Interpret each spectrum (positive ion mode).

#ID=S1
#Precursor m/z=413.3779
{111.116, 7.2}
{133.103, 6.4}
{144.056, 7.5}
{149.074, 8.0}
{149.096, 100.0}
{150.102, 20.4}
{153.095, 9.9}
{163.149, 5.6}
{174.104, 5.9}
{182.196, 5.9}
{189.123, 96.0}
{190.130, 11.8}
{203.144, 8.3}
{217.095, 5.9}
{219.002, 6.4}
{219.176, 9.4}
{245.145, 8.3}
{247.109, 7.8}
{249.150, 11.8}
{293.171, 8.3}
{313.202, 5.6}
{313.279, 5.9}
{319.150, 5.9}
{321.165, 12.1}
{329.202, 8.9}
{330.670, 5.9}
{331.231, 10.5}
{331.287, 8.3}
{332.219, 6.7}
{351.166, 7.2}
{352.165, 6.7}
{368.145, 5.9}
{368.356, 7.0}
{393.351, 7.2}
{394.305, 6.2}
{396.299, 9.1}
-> Tentative composition C29H49O+. This ion alone may not settle the call. Retention 9.6 min.

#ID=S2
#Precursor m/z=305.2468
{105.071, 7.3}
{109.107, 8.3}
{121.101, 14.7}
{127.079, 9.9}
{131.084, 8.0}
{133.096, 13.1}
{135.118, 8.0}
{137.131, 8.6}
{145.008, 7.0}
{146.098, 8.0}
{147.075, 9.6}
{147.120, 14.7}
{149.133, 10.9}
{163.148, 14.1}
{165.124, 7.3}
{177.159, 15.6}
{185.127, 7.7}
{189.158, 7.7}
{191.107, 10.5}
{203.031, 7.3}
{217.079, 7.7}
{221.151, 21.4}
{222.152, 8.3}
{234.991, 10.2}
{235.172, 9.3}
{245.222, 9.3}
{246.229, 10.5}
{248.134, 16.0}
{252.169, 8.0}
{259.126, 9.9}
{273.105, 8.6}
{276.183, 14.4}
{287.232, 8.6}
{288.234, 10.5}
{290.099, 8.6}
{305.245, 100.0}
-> Ion formula C20H33O2+; adduct and structure open. Retention 9.7 min.

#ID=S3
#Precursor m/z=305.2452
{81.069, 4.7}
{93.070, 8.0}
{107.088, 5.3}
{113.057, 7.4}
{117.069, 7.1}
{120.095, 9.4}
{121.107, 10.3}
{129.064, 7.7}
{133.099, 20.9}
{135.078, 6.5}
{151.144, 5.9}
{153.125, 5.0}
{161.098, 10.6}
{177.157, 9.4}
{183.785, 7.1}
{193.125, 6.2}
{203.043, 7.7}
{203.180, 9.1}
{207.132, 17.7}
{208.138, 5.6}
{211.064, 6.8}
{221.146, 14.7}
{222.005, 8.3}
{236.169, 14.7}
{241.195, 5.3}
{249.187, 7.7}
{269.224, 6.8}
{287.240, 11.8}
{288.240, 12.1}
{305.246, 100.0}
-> Tentative composition C20H33O2+. Much of the strong signal is not assigned to this ion. Retention 9.7 min.

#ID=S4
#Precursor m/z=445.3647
{86.100, 2.4}
{91.055, 3.5}
{109.101, 2.5}
{123.120, 2.7}
{127.111, 3.5}
{133.100, 2.5}
{137.097, 10.6} <C9H13O+>
{137.135, 4.2}
{159.116, 3.5}
{165.063, 2.4}
{165.091, 100.0} <C10H13O2+>
{166.094, 14.7}
{173.066, 2.2}
{175.151, 2.4}
{187.077, 3.2}
{199.107, 2.3}
{203.178, 4.7} <C15H23+>
{205.016, 3.7}
{219.981, 3.0}
{248.270, 2.3}
{262.255, 2.6}
{272.123, 3.4}
{275.265, 2.7}
{283.204, 2.9}
{319.247, 3.1}
{340.223, 7.3}
{361.208, 2.2}
{385.314, 3.0}
{387.262, 3.1}
{389.105, 2.9}
{411.319, 4.0}
{423.759, 3.0}
{426.381, 2.9}
{435.235, 2.4}
{443.332, 2.7}
{445.364, 12.0} <C29H49O3+ (precursor)>
-> Ion C29H49O3+, likely [M+H]+ of C29H48O3; structure open. Likely class: Prenol lipids. This scan alone may not settle the call. Confidence 0.85. Retention 9.7 min.
Candidates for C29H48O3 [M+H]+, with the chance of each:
- Cc1c(C)c2c(c(C)c1O)CCC(C)(CCCC(C)CCCC(C)CCCC(C)C=O)O2 (in silico) (8%)
- Cc1c(C)c2c(c(C)c1O)CCC(C)(CCCC(C)CCCC(C)CCCC1(C)CO1)O2 (in silico) (4%)
- Cc1c(C)c2c(c(C)c1O)CC(=O)C(C)(CCCC(C)CCCC(C)CCCC(C)C)O2 (3%)
- other (85%)

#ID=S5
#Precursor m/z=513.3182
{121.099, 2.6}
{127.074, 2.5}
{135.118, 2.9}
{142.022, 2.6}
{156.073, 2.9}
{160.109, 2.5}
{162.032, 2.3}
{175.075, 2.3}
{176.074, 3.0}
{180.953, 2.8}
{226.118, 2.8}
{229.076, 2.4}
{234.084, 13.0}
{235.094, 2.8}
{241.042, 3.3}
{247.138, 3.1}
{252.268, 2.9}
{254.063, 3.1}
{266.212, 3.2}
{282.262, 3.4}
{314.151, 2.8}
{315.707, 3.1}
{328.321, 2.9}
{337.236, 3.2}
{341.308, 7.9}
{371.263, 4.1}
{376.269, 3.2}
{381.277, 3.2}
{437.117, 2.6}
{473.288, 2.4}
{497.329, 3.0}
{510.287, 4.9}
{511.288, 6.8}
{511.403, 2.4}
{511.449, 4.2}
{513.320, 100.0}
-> Tentative composition C29H46NaO6+. This scan alone may not settle the call. Retention 9.8 min.

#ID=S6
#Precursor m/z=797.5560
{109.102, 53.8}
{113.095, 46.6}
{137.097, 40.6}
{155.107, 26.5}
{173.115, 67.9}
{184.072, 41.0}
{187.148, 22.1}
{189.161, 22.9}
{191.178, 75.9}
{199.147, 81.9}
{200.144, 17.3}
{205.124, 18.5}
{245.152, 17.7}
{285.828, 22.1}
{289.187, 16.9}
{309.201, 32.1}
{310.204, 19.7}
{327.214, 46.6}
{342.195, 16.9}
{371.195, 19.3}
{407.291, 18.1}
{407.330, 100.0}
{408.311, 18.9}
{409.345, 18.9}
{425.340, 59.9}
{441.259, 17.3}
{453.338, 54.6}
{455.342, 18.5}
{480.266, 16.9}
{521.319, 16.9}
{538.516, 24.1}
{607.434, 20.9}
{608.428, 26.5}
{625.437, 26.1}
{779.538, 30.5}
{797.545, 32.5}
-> Low-mass fragments fit 137.097 C9H13O+, 109.102 C8H13+. Retention 9.8 min.

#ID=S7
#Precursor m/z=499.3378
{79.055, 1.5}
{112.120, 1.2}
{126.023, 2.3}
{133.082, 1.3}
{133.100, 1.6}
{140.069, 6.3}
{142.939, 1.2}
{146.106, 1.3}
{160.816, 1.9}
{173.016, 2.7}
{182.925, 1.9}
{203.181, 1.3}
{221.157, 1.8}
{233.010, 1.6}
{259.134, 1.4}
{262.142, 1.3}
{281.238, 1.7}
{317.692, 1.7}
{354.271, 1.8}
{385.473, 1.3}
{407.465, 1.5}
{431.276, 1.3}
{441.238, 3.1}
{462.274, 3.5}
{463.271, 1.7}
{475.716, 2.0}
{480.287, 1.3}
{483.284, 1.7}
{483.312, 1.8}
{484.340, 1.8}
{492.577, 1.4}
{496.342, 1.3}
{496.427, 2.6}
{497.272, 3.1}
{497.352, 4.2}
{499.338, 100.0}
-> Neutral losses: C5H8 to 431.276. Low-mass fragments fit 133.100 C10H13+, 79.055 C6H7+. Retention 9.8 min.

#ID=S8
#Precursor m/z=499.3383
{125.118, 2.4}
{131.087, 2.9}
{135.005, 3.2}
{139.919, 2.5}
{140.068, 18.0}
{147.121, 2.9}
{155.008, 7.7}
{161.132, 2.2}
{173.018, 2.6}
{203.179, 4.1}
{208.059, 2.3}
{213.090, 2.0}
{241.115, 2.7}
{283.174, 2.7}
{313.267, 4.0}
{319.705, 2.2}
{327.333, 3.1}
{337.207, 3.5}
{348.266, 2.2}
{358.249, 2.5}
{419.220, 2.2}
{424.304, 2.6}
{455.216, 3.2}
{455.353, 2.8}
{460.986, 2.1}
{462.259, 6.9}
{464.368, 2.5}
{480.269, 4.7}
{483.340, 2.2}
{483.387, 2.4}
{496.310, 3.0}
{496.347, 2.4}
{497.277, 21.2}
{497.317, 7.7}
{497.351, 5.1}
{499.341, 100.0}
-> Neutral losses: C2H5NO2 to 424.304. Low-mass fragments fit 161.132 C12H17+. Retention 9.8 min.

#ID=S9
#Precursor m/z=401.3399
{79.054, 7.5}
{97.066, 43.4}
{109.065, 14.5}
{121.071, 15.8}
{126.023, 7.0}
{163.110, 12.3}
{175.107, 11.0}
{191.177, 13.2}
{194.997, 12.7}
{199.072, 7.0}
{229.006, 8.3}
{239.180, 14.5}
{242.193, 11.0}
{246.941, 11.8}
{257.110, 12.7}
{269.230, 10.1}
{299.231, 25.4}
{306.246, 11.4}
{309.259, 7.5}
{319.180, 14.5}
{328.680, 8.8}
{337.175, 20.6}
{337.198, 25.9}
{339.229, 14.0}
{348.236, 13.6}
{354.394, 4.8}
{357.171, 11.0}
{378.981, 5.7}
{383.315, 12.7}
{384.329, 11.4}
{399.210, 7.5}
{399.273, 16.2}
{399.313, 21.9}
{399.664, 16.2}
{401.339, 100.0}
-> Tentative composition C27H45O2+. Much of the strong signal is not assigned to this ion. Retention 9.8 min.

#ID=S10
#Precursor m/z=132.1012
{80.008, 4.2}
{86.097, 78.6} <C5H12N+ (CH2O2 lost)>
{87.103, 3.3}
{96.993, 3.4}
{97.066, 3.0}
{106.014, 3.4}
{111.022, 3.4}
{115.964, 2.1}
{123.961, 3.1}
{132.101, 100.0} <C6H14NO2+ (precursor)>
-> [M+H]+ of C6H13NO2; a weak lead is Leucine, CC(C)CC(N)C(=O)O or something close to it. Confidence 0.63. Retention 9.8 min.
Candidates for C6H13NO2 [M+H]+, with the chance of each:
- Leucine, CC(C)CC(N)C(=O)O (63%)
- Isoleucine, CCC(C)C(N)C(=O)O (6%)
- other (31%)

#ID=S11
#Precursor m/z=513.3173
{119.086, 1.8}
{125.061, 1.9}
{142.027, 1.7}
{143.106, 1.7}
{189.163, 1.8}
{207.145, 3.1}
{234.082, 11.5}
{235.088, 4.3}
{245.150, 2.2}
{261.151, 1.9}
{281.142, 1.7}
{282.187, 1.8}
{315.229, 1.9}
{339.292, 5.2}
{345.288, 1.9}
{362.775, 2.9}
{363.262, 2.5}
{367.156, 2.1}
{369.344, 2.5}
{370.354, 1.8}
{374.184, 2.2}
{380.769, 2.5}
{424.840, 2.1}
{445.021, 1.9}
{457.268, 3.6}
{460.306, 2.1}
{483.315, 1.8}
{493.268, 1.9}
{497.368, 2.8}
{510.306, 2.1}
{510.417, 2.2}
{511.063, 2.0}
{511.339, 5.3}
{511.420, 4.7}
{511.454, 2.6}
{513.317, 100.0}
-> Tentative composition C29H46NaO6+. This scan alone may not settle the call. Retention 9.8 min.

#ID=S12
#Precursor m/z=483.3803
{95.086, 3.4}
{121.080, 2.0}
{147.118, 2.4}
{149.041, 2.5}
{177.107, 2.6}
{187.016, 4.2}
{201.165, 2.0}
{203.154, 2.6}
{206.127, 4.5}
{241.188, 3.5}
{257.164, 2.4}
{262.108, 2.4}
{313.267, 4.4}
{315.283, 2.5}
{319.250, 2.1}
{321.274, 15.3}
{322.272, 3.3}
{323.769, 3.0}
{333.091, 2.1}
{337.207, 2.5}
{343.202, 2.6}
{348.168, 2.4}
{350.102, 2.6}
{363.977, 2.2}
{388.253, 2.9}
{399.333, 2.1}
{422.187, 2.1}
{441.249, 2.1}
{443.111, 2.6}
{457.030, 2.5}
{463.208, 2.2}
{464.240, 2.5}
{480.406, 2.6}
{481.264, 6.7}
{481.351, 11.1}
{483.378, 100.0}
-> Tentative composition C30H52NaO3+. This scan alone may not settle the call. Retention 9.8 min.

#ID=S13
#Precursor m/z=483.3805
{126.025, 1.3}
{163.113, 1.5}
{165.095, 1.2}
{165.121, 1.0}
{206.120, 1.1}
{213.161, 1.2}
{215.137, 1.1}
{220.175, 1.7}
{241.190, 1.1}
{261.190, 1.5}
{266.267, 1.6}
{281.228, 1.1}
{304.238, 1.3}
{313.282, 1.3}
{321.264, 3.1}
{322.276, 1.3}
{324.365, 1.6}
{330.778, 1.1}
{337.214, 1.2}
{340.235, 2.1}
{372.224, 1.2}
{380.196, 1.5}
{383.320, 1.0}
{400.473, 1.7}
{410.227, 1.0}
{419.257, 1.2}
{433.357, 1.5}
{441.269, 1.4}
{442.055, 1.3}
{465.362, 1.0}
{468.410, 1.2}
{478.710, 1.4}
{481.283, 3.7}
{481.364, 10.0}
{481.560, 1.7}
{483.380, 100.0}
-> Tentative composition C30H52NaO3+. This scan alone may not settle the call. Retention 9.8 min.

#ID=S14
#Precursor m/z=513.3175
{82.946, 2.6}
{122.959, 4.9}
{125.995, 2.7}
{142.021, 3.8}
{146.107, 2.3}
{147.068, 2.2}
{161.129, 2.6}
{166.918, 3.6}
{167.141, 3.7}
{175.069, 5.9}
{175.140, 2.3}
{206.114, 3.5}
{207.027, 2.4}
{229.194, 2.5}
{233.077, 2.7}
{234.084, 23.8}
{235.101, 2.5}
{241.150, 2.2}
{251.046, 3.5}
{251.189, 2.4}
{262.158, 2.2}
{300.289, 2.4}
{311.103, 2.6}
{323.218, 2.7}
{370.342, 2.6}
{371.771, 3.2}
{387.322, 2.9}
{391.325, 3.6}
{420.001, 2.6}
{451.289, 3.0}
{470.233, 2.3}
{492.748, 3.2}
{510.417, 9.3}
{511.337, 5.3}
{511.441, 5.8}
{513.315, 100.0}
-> Tentative composition C29H46NaO6+. This scan alone may not settle the call. Retention 9.8 min.

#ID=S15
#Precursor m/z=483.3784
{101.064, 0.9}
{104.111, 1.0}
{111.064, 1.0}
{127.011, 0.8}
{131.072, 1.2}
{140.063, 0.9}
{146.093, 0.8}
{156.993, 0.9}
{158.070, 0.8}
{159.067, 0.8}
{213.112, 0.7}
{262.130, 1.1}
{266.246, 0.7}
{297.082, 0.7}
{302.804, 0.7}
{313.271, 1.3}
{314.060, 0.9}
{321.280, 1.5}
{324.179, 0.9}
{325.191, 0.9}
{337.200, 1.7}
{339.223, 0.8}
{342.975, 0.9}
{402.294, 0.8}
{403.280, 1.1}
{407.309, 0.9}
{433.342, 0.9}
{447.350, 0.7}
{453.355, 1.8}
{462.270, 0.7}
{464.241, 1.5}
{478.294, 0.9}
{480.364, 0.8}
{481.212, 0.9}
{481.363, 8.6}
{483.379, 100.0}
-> Tentative composition C30H52NaO3+. This scan alone may not settle the call. Retention 9.9 min.

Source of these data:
Sample origin: Mus musculus
MS platform: maXis
Preparation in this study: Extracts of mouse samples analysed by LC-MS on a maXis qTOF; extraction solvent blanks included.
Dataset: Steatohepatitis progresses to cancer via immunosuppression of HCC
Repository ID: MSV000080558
